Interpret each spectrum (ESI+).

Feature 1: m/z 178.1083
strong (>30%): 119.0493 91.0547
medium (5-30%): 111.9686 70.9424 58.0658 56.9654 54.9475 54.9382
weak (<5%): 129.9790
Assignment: Ion formula C8H12N5+; adduct and structure open. A better scan would help confirm this. Retention time: 23.2 min.
Fragment ions: 58.0658 C3H8N+

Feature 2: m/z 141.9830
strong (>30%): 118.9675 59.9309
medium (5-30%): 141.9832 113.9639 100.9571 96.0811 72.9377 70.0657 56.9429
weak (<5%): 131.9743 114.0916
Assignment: Likely inorganic or metal-containing ion. Retention time: 23.2 min.

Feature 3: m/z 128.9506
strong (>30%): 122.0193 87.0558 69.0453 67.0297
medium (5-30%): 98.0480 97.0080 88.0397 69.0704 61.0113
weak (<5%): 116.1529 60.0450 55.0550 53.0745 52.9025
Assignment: No formula scored well. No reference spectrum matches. Retention time: 23.3 min.

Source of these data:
Organism or sample type: Arabidopsis thaliana
MS platform: Q Exactive
Setting: ambient light
Time: 1 h after wounding
Method: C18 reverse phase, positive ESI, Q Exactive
Extract: methanol-water (1:1)
Treatment: wounding
Genotype: sulfotransferase 2a mutant
Material: leaves
Data set: Athaliana WT mutant 0-6h positive mode
Repository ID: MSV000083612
